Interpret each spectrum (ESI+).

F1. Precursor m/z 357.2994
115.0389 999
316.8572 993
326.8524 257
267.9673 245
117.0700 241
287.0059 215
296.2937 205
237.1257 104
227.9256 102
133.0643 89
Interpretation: Ion formula probably C21H41O4+. Retention time: 18.5 min.

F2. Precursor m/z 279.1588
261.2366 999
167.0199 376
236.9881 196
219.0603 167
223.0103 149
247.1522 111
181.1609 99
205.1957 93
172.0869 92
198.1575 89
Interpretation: Ion formula C16H23O4+; adduct and structure open. This scan alone may not settle the call. Retention time: 18.6 min.

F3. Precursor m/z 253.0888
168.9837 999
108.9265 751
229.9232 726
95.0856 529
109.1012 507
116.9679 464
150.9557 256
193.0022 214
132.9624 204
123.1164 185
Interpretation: Small ions: 123.1164 C9H15+, 109.1012 C8H13+, 95.0856 C7H11+. Formula: undetermined. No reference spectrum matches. Retention time: 18.6 min.

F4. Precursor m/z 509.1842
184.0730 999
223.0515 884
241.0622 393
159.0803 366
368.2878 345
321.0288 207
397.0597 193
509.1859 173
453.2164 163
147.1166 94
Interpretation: Small ions: 147.1166 C11H15+. Formula: undetermined. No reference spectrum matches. Retention time: 18.7 min.

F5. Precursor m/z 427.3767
111.0440 999 C6H7O2+
129.0546 673 C6H9O3+
101.0597 514 C5H9O2+
367.0887 139
269.2118 130 C16H29O3+ (loss of C10H22O)
329.1729 67
147.0647 51 C6H11O4+
301.1414 48
147.1125 41
115.0380 41 C5H7O3+
Interpretation: Ion C26H51O4+, likely [M+H]+ of C26H50O4; structure open. Likely class: Fatty Acyls. Retention time: 18.7 min.
Structure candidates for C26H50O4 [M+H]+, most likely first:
bis(8-methylnonyl) hexanedioate, CC(C)CCCCCCCOC(=O)CCCCC(=O)OCCCCCCCC(C)C (21%)
didecyl hexanedioate, CCCCCCCCCCOC(=O)CCCCC(=O)OCCCCCCCCCC (8%)
bis(5-methyl-2-propan-2-ylhexyl) hexanedioate, CC(C)CCC(COC(=O)CCCCC(=O)OCC(CCC(C)C)C(C)C)C(C)C (3%)
none of these (68%)

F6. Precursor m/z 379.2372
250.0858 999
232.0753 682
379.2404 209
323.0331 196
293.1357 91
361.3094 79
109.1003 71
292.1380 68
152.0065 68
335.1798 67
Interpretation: Small ions: 109.1003 C8H13+. Ranked ion formulas (unconfirmed): C24H31N2O2+ (31% of fragment height). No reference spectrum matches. Retention time: 18.9 min.

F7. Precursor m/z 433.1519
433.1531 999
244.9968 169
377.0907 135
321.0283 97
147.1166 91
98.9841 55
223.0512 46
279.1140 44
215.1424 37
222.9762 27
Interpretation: Mass differences fit C4H8 to 377.0907. Ranked ion formulas (unconfirmed): C21H26N2O6P+ (86% of fragment height). Top candidate: [M+H]+ of C21H25N2O6P. Assuming C21H26N2O6P+: fragments: 377.0907 C17H18N2O6P+, 321.0283 C13H10N2O6P+, 244.9968 C7H6N2O6P+, 215.1424 C15H19O+, 147.1166 C11H15+, 98.9841 H4O4P+. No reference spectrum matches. Retention time: 18.9 min.

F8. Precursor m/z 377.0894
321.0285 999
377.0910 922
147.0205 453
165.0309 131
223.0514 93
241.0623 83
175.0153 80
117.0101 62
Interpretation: Likely calcium adduct ion: CaC17H21O7+. This scan alone may not settle the call. Retention time: 19.0 min.

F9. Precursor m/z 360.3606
360.3621 999 C25H46N+ (precursor)
119.0855 380 C9H11+
240.2681 157 C16H34N+ (loss of C9H12)
Interpretation: Tentatively (4-ethylphenyl)methyl-dimethyl-tetradecylazanium, CCCCCCCCCCCCCC[N+](C)(C)Cc1ccc(CC)cc1 or a related isomer (C25H46N, [M]+). Likely class: Benzene and substituted derivatives. Retention time: 19.0 min.
Structure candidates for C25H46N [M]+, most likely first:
(4-ethylphenyl)methyl-dimethyl-tetradecylazanium, CCCCCCCCCCCCCC[N+](C)(C)Cc1ccc(CC)cc1 (37%)
none of these (63%)

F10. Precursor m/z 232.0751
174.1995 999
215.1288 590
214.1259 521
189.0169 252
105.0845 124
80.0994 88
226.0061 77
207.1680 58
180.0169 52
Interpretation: Ion formula C16H10NO+; adduct and structure open. This scan alone may not settle the call. Some main peaks are unassigned, so the spectrum may be mixed. Retention time: 19.2 min.

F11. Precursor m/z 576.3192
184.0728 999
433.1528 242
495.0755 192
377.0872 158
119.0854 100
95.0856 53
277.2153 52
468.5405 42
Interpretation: Small ions: 119.0854 C9H11+, 95.0856 C7H11+. Ranked ion formulas (unconfirmed): C26H53NNaO7P2+ (68% of fragment height). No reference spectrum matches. Retention time: 19.3 min.

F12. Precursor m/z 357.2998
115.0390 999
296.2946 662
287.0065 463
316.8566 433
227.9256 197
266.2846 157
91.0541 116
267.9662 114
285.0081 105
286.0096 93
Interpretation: Ion C21H41O4+, likely [M+H]+ of C21H40O4; structure open. Retention time: 19.6 min.

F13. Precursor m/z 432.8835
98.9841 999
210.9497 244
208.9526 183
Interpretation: Reads as inorganic or metal-containing ion. Retention time: 20.1 min.

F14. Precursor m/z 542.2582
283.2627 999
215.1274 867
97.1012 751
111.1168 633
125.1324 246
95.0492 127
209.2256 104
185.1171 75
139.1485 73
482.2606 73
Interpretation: Ranked ion formulas (unconfirmed): C26H40NO11+ (97% of fragment height). Top candidate: [M+NH4]+ of C26H36O11. Assuming C26H40NO11+: fragment formulas: 283.2627 C18H35O2+, 215.1274 C11H19O4+, 209.2256 C15H29+, 185.1171 C10H17O3+, 139.1485 C10H19+, 125.1324 C9H17+, 111.1168 C8H15+, 97.1012 C7H13+, 95.0492 C6H7O+. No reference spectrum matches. Retention time: 20.1 min.

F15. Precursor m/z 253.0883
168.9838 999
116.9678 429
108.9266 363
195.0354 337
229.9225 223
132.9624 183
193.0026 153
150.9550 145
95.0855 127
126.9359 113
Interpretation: Small ions: 95.0855 C7H11+. Formula: undetermined. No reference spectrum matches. Retention time: 20.1 min.

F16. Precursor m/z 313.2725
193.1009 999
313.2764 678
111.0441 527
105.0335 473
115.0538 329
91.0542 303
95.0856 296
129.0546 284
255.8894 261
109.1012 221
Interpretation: Small ions: 129.0546 C6H9O3+, 111.0441 C6H7O2+, 109.1012 C8H13+, 95.0856 C7H11+, 91.0542 C7H7+. Commonly read as 91.0542 (benzyl or tropylium), though other structures fit. Formula: undetermined. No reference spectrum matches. Retention time: 20.3 min.

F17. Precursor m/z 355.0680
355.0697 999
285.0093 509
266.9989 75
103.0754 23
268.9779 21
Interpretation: Reads as siloxane background ion. Retention time: 20.3 min.

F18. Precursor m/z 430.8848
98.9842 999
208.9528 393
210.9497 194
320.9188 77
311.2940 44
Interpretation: Reads as inorganic or metal-containing ion. Retention time: 20.4 min.

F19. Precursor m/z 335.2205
149.0230 999 C8H5O3+ (loss of C12H26O)
95.0859 233 C7H11+
109.1015 210 C8H13+
285.2560 112
137.1325 110 C10H17+ (loss of C10H14O4)
317.2794 108
240.2387 99
143.1303 89
242.8375 82
174.0852 82
Interpretation: Ion formula probably C20H31O4+. Retention time: 20.4 min.

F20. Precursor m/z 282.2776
282.2787 999 C18H36NO+ (precursor)
252.2681 58 C17H34N+ (loss of CH2O)
264.2679 46 C18H34N+ (loss of H2O)
200.2007 28 C12H26NO+ (loss of C6H10)
265.2526 16 C18H33O+ (loss of NH3)
95.0854 13 C7H11+ (loss of C11H25NO)
135.1172 10 C10H15+ (loss of C8H21NO)
97.1010 10 C7H13+ (loss of C11H23NO)
247.2435 9
109.1014 8 C8H13+ (loss of C10H23NO)
Interpretation: Ion formula probably C18H36NO+. This scan alone may not settle the call. Retention time: 20.5 min.

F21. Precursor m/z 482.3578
104.1069 999 C5H14NO+
482.3590 362 C24H53NO6P+ (precursor)
184.0727 143 C5H15NO4P+
Interpretation: Probably LPC O-16:0, C24H52NO6P, as [M+H]+. Retention time: 20.5 min.

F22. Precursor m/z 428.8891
98.9842 999
208.9527 561 C3H8Cl2O4P+
309.2784 273
318.9215 107
359.0276 80
341.0177 63
370.9622 58
310.2818 44
Interpretation: [M+H]+ of C9H15Cl6O4P; probably Tris(1,3-dichloro-2-propyl) phosphate, O=P(OC(CCl)CCl)(OC(CCl)CCl)OC(CCl)CCl or a near isomer. Likely class: Organic phosphoric acids and derivatives. Retention time: 20.9 min.
Structure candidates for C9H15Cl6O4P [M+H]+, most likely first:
Tris(1,3-dichloro-2-propyl) phosphate, O=P(OC(CCl)CCl)(OC(CCl)CCl)OC(CCl)CCl (39%)
none of these (61%)

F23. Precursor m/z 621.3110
621.3094 999 C33H51O7P2+ (precursor)
353.1873 697 C19H30O4P+
565.2473 256 C29H43O7P2+ (loss of C4H8)
297.1245 97 C15H22O4P+
165.0308 94 C5H10O4P+
241.0622 49 C11H14O4P+
Interpretation: Ion formula probably C33H51O7P2+. Retention time: 21.7 min.
Structure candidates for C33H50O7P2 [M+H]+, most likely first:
CC(C)(C)c1ccc(OP2(=O)OCC3(CO2)COP(=O)(c2ccc(C(C)(C)C)cc2C(C)(C)C)OC3)c(C(C)(C)C)c1 (in silico) (14%)
none of these (86%)

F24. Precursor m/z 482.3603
104.1070 999 C5H14NO+
482.3595 412 C24H53NO6P+ (precursor)
184.0730 181 C5H15NO4P+
341.3047 126 C21H41O3+ (loss of C3H12NO3P)
Interpretation: A weak lead: LPC O-16:0, C24H52NO6P, [M+H]+. Another ion of the same compound would help confirm this. Retention time: 21.7 min.

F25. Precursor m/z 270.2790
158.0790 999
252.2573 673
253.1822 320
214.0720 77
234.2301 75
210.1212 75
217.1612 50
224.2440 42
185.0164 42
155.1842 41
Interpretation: Ion formula probably C17H36NO+. Retention time: 21.7 min.

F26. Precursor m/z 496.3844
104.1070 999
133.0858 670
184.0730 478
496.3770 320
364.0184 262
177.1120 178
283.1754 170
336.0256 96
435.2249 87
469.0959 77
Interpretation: Small ions: 133.0858 C6H13O3+, 104.1070 C5H14NO+. Commonly read as 133.0858 (polyethylene glycol unit), 104.1070 (choline), though other structures fit. Formula: undetermined. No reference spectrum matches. Retention time: 21.8 min.

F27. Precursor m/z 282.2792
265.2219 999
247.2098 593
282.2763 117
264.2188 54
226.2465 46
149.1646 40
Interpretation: Ion formula probably C18H36NO+. Some main peaks are unassigned, so the spectrum may be mixed. Retention time: 22.0 min.

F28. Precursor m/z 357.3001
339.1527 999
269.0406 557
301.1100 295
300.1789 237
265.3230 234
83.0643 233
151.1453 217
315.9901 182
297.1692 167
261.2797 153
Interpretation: Ion formula probably C21H41O4+. This scan alone may not settle the call. Retention time: 22.1 min.

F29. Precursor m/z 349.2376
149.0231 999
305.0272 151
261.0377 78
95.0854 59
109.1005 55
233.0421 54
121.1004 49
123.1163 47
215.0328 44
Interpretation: Ranked ion formulas (unconfirmed): C21H33O4+ (49% of fragment height). Top candidate: [M+H]+ of C21H32O4. Assuming C21H33O4+: main product ions: 149.0231 C8H5O3+, 123.1163 C9H15+, 121.1004 C9H13+, 109.1005 C8H13+, 95.0854 C7H11+. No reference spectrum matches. Retention time: 22.3 min.

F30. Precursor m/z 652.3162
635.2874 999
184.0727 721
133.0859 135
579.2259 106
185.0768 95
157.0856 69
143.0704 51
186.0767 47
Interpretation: Mass differences fit NH3 to 635.2874. Small ions: 143.0704 C7H11O3+, 133.0859 C6H13O3+. Formula: undetermined. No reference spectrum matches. Retention time: 22.3 min.

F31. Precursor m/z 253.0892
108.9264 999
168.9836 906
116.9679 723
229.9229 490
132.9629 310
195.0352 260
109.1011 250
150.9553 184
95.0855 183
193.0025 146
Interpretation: Small ions: 109.1011 C8H13+, 95.0855 C7H11+. Formula: undetermined. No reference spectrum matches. Retention time: 22.4 min.

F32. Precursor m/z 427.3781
111.0441 999 C6H7O2+
129.0546 647 C6H9O3+
101.0597 517 C5H9O2+
324.3252 248
308.2943 78
147.0658 69 C6H11O4+
269.2101 50 C16H29O3+ (loss of C10H22O)
Interpretation: Ion C26H51O4+, likely [M+H]+ of C26H50O4; structure open. Likely class: Fatty Acyls. Retention time: 22.4 min.
Structure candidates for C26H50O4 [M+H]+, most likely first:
bis(8-methylnonyl) hexanedioate, CC(C)CCCCCCCOC(=O)CCCCC(=O)OCCCCCCCC(C)C (21%)
didecyl hexanedioate, CCCCCCCCCCOC(=O)CCCCC(=O)OCCCCCCCCCC (8%)
bis(5-methyl-2-propan-2-ylhexyl) hexanedioate, CC(C)CCC(COC(=O)CCCCC(=O)OCC(CCC(C)C)C(C)C)C(C)C (3%)
none of these (68%)

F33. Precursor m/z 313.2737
313.2732 999 C19H37O3+ (precursor)
257.2469 126 C16H33O2+ (loss of C3H4O)
95.0855 106 C7H11+
109.1012 79 C8H13+
123.1167 50 C9H15+ (loss of C10H22O3)
239.2363 43 C16H31O+ (loss of C3H6O2)
97.1011 37 C7H13+
137.1323 19 C10H17+ (loss of C9H20O3)
103.0752 15 C5H11O2+
111.0441 15 C6H7O2+
Interpretation: Probably MG 16:0, C19H38O4, as [M+H-H2O]+. Retention time: 22.4 min.

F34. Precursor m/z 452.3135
280.2994 999 C19H38N+ (loss of C3H9O6P)
298.3099 539 C19H40NO+ (loss of C3H7O5P)
452.3123 414 C22H47NO6P+ (precursor)
434.3022 351 C22H45NO5P+ (loss of H2O)
378.2757 132 C19H41NO4P+ (loss of C3H6O2)
133.0858 54
155.0102 42 C3H8O5P+
Interpretation: A weak lead: LPE O-17:1, C22H46NO6P, [M+H]+. Retention time: 22.5 min.

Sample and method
Species: Homo sapiens
Mass spectrometer: LTQ Orbitrap Velos
Study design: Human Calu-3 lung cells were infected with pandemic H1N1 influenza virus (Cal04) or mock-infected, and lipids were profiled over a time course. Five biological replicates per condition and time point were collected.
Sample metadata: strain: Calu-3; extract: MPLEx chloroform/methanol, organic phase (lipids); material: cultured lung cells, lipid extract; treatment: pandemic H1N1 influenza virus (Cal04); time: 36 h; method: lipidomics LC-MS/MS, positive mode, C18 column, LTQ Orbitrap Velos
Study: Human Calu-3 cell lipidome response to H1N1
